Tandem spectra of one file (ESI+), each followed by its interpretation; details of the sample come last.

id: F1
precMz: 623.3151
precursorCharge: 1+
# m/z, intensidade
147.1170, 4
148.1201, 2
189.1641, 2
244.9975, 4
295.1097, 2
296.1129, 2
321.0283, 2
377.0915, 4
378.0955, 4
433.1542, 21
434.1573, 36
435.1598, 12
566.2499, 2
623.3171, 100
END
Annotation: Ion formula probably C33H51O7P2+. What was isolated is the M+2 isotope of that ion. Retention 12.2 min.

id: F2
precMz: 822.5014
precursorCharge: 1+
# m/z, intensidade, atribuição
270.1219, 3, 
325.1183, 8, 
368.1078, 25, C27H14NO+
370.1033, 2, 
382.0971, 9, 
386.1179, 16, C27H16NO2+
548.3358, 3, 
586.3371, 100, 
588.3446, 5, 
601.3484, 3, 
604.2982, 46, C32H43N3NaO7+
765.4869, 5, C48H65N2O6+ (H4NNaO lost)
766.4472, 35, 
END
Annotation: Likely formula C48H69N3O7 ([M+Na]+, ion C48H69N3NaO7+). A better scan would help confirm this. Retention 13.6 min.
Chance of each structure for C48H69N3O7 [M+Na]+: CC(C)(C)c1cc(Cn2c(=O)n(Cc3cc(C(C)(C)C)c(O)c(C(C)(C)C)c3)c(=O)n(Cc3cc(C(C)(C)C)c(O)c(C(C)(C)CO)c3)c2=O)cc(C(C)(C)C)c1O (in silico): 5% | CC(C)(C)c1cc(Cn2c(=O)n(Cc3cc(C(C)(C)C)c(O)c(C(C)(C)C)c3)c(=O)n(C(O)c3cc(C(C)(C)C)c(O)c(C(C)(C)C)c3)c2=O)cc(C(C)(C)C)c1O (in silico): 3% | CC(C)(C)c1cc(Cn2c(=O)n(Cc3cc(C(C)(C)C)c(O)c(C(C)(C)C)c3)c(=O)n(Cc3cc(C(C)(C)C)c(O)c(C(C)(C)C)c3O)c2=O)cc(C(C)(C)C)c1O (in silico): 3% | not listed: 89%

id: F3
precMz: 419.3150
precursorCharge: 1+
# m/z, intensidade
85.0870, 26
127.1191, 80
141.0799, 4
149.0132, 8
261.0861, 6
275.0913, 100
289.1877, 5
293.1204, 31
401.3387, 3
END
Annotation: Ion formula probably C26H43O4+. A better scan would help confirm this. Much of the strong signal is not assigned to this ion. Retention 13.2 min.

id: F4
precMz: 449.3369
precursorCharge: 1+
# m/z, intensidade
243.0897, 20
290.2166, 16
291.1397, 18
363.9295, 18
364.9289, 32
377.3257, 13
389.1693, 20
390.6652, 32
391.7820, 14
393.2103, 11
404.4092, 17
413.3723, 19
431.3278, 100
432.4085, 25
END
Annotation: Ion formula probably C26H45N2O4+. Retention 12.4 min.

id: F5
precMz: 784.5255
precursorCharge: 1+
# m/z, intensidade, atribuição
184.1427, 32, 
219.2428, 11, 
437.3049, 22, C29H41O3+
565.1929, 18, 
566.1291, 15, 
643.6076, 11, 
668.4332, 10, 
699.3120, 15, 
724.5145, 100, C47H68N2O4+•
725.4753, 14, C47H65O6+ (CH5N3 lost)
726.5314, 71, C47H70N2O4+•
766.5298, 10, 
767.5812, 27, 
769.6031, 14, 
END
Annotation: Likely formula C48H69N3O6 ([M+H]+, ion C48H70N3O6+). Class: Benzene and substituted derivatives. Another ion of the same compound would help confirm this. Retention 14.3 min.

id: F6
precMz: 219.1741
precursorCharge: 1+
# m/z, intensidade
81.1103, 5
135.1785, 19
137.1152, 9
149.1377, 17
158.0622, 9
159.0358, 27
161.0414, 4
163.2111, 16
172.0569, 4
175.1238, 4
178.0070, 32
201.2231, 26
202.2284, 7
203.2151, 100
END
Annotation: Ion formula probably C15H23O+. A better scan would help confirm this. Much of the strong signal is not assigned to this ion. Retention 14.5 min.

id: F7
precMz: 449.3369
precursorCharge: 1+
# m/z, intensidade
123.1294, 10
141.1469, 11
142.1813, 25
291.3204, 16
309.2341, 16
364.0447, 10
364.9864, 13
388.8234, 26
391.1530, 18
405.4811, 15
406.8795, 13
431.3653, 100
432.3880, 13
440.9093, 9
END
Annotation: Ion formula probably C26H45N2O4+. A better scan would help confirm this. Much of the strong signal is not assigned to this ion. Retention 13.8 min.

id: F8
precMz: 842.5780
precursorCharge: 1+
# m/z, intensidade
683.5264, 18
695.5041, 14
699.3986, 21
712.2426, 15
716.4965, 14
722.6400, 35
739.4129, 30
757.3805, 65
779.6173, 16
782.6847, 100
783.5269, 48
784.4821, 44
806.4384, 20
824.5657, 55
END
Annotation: Ion formula probably C50H76N5O6+. Another ion of the same compound would help confirm this. Retention 14.5 min.

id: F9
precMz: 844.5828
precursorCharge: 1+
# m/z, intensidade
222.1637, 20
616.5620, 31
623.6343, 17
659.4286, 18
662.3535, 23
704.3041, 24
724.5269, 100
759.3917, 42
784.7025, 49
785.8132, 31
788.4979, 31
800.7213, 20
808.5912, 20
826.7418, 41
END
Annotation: Probably PE 44:8, C49H82NO8P, as [M+H]+. Retention 14.4 min.

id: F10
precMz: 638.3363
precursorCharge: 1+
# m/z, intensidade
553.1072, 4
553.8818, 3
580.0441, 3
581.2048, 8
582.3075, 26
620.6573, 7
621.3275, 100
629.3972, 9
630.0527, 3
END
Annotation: Ion formula probably C33H54NO7P2+. Another ion of the same compound would help confirm this. Much of the strong signal is not assigned to this ion. Retention 12.4 min.

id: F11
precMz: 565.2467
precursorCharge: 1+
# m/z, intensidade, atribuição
159.0805, 8, C11H11O+
193.0412, 7, 
215.1431, 31, C15H19O+
223.0520, 68, C11H12O3P+
241.0627, 7, C11H14O4P+
271.2057, 36, C19H27O+
279.1145, 59, C15H20O3P+
297.1253, 8, C15H22O4P+
335.1772, 17, C19H28O3P+
377.0910, 9, C15H23O7P2+ (C14H20 lost)
397.0602, 12, C17H19O7P2+ (C12H24 lost)
453.1228, 58, C21H27O7P2+ (C8H16 lost)
509.1853, 100, C25H35O7P2+ (C4H8 lost)
565.2476, 31, C29H43O7P2+ precursor
END
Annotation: Ion formula probably C29H43O7P2+. Retention 12.1 min.

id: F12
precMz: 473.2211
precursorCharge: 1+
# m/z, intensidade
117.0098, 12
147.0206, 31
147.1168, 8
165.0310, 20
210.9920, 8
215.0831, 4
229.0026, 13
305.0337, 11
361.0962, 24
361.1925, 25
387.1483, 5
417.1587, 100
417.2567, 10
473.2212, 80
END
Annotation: Neutral losses: C4H8 to 417.1587. Low-mass fragments fit 147.1168 C11H15+. No formula scored well. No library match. Retention 12.5 min.

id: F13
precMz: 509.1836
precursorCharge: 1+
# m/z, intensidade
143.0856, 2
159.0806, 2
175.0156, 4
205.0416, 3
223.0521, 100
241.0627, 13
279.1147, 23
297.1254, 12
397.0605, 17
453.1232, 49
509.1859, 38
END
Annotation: Likely metal adduct ion. Retention 12.0 min.

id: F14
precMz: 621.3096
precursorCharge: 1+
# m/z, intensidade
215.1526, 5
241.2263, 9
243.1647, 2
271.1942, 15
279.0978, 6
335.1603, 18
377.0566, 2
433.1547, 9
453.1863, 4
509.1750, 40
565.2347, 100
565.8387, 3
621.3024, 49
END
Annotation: Composition C33H51O7P2+; not identified further. A better scan would help confirm this. Much of the strong signal is not assigned to this ion. Retention 12.5 min.

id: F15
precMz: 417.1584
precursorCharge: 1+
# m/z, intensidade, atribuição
117.0101, 5, 
147.0209, 8, C5H8O3P+
147.1171, 11, C11H15+
165.0314, 6, 
189.1642, 2, C14H21+
210.9925, 3, C5H9O5P2+
215.0836, 1, C10H16O3P+
215.1435, 3, C15H19O+
223.0524, 4, C11H12O3P+ (C8H19O3P lost)
229.0030, 18, C5H11O6P2+ (C14H20 lost)
279.1150, 4, C15H20O3P+ (C4H11O3P lost)
305.0344, 6, C11H15O6P2+ (C8H16 lost)
361.0970, 13, C15H23O6P2+ (C4H8 lost)
417.1591, 100, C19H31O6P2+ precursor
END
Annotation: Tentatively CC(C)(C)c1ccc(OP2OCC3(COP(O)OC3)CO2)c(C(C)(C)C)c1 (C19H30O6P2, [M+H]+). Retention 12.5 min.
Chance of each structure for C19H30O6P2 [M+H]+: CC(C)(C)c1ccc(OP2OCC3(COP(O)OC3)CO2)c(C(C)(C)C)c1: 58% | not listed: 42%

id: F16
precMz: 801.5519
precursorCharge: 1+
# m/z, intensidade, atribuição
184.0179, 6, 
203.1714, 8, 
219.1086, 100, C7H15N4O4+
560.2386, 4, 
618.5792, 8, 
683.5590, 9, 
716.4058, 4, 
728.4377, 6, 
741.5034, 11, C46H67N3O5+•
742.5247, 55, C47H70N2O5+•
743.5765, 4, 
782.8024, 6, 
783.9390, 17, 
784.5735, 24, 
END
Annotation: Tentatively Irganox 3114, CC(C)(C)c1cc(Cn2c(=O)n(Cc3cc(C(C)(C)C)c(O)c(C(C)(C)C)c3)c(=O)n(Cc3cc(C(C)(C)C)c(O)c(C(C)(C)C)c3)c2=O)cc(C(C)(C)C)c1O or a related isomer (C48H69N3O6, [M+NH4]+). A better scan would help confirm this. Retention 14.5 min.
Chance of each structure for C48H69N3O6 [M+NH4]+: Irganox 3114, CC(C)(C)c1cc(Cn2c(=O)n(Cc3cc(C(C)(C)C)c(O)c(C(C)(C)C)c3)c(=O)n(Cc3cc(C(C)(C)C)c(O)c(C(C)(C)C)c3)c2=O)cc(C(C)(C)C)c1O: 28% | not listed: 72%

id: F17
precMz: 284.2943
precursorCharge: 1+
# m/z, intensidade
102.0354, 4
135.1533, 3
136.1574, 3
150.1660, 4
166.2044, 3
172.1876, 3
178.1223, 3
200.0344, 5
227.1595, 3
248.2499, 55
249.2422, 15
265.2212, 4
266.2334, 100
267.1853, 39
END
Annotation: Ion formula probably C18H38NO+. Retention 12.3 min.

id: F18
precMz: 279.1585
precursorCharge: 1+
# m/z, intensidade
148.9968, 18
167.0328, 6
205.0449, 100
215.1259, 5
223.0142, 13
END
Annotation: Composition C16H23O4+; not identified further. A better scan would help confirm this. Much of the strong signal is not assigned to this ion. Retention 12.0 min.

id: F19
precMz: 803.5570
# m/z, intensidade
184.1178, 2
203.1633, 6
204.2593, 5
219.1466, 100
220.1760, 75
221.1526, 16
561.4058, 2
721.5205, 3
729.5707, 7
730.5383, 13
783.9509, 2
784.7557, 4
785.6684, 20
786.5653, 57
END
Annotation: Ion formula probably C48H73N4O6+. What was isolated is the M+2 isotope of that ion. Retention 14.3 min.

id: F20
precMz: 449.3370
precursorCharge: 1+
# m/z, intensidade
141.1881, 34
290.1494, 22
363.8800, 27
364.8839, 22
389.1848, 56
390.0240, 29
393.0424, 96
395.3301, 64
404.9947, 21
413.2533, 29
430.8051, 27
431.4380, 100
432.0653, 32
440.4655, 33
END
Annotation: Ion formula probably C26H45N2O4+. A better scan would help confirm this. Much of the strong signal is not assigned to this ion. Retention 13.3 min.

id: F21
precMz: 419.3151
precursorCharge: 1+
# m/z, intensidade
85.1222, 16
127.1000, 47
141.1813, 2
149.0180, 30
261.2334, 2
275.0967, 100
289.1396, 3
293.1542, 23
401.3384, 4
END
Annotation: Composition C26H43O4+; not identified further. A better scan would help confirm this. Much of the strong signal is not assigned to this ion. Retention 14.0 min.

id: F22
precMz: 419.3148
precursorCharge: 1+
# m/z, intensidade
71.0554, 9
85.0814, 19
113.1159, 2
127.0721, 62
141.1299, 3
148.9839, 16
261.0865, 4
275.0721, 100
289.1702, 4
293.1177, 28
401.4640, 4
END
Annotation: Composition C26H43O4+; not identified further. A better scan would help confirm this. Much of the strong signal is not assigned to this ion. Retention 13.7 min.

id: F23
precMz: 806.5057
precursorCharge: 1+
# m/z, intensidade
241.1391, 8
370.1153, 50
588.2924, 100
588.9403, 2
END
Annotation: Ion formula probably C48H69N3NaO6+. A better scan would help confirm this. Retention 14.3 min.

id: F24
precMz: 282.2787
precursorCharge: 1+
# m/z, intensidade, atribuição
95.0853, 8, C7H11+ (C11H25NO lost)
97.1010, 12, C7H13+ (C11H23NO lost)
109.1012, 7, C8H13+ (C10H23NO lost)
111.1168, 9, C8H15+ (C10H21NO lost)
114.0913, 10, C6H12NO+ (C12H24 lost)
121.1012, 7, C9H13+ (C9H23NO lost)
128.1071, 8, C7H14NO+ (C11H22 lost)
135.1170, 11, C10H15+ (C8H21NO lost)
142.1227, 6, C8H16NO+ (C10H20 lost)
149.1326, 11, C11H17+ (C7H19NO lost)
163.1483, 7, 
247.2423, 36, C18H31+ (H2O + NH3 lost)
265.2527, 31, C18H33O+ (NH3 lost)
282.2794, 100, C18H36NO+ precursor
END
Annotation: Tentatively the lipid FA 18:1 amide (C18H35NO, [M+H]+). Retention 12.4 min.

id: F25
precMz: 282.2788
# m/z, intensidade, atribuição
95.0853, 4, C7H11+ (C11H25NO lost)
97.1010, 6, C7H13+ (C11H23NO lost)
109.1012, 4, C8H13+ (C10H23NO lost)
111.1168, 5, C8H15+ (C10H21NO lost)
114.0913, 5, C6H12NO+ (C12H24 lost)
121.1012, 3, C9H13+ (C9H23NO lost)
128.1071, 5, C7H14NO+ (C11H22 lost)
135.1170, 6, C10H15+ (C8H21NO lost)
142.1228, 4, C8H16NO+ (C10H20 lost)
149.1326, 5, C11H17+ (C7H19NO lost)
163.1483, 4, 
247.2423, 24, C18H31+ (H2O + NH3 lost)
265.2527, 26, C18H33O+ (NH3 lost)
282.2793, 100, C18H36NO+ precursor
END
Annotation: Tentatively the lipid FA 18:1 amide (C18H35NO, [M+H]+). Retention 11.6 min.

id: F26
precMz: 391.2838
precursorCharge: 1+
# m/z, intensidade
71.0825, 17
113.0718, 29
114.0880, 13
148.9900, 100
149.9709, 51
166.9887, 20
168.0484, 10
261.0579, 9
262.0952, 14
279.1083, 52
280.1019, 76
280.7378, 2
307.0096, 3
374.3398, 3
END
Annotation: Composition C24H39O4+; not identified further. A better scan would help confirm this. Much of the strong signal is not assigned to this ion. Retention 12.3 min.

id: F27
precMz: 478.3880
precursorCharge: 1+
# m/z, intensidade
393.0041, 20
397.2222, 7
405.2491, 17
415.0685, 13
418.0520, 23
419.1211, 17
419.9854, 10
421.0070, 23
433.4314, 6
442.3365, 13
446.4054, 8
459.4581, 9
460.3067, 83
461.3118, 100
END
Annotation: Composition C29H52NO4+; not identified further. A better scan would help confirm this. Much of the strong signal is not assigned to this ion. Retention 11.7 min.

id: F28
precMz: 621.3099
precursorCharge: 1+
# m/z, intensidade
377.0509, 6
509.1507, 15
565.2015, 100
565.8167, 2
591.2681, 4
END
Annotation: Composition C33H51O7P2+; not identified further. A better scan would help confirm this. Much of the strong signal is not assigned to this ion. Retention 12.9 min.

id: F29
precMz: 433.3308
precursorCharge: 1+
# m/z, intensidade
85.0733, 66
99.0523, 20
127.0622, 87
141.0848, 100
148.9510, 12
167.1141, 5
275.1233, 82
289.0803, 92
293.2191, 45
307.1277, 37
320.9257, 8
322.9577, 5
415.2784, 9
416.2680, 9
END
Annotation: Ion formula probably C27H45O4+. A better scan would help confirm this. Much of the strong signal is not assigned to this ion. Retention 14.0 min.

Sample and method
Organism or sample type: Homo sapiens
Preparation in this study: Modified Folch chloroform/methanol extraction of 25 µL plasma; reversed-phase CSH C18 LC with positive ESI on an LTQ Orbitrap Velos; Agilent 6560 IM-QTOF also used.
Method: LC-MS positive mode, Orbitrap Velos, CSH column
Extract: modified Folch chloroform/methanol
Material: plasma
Study: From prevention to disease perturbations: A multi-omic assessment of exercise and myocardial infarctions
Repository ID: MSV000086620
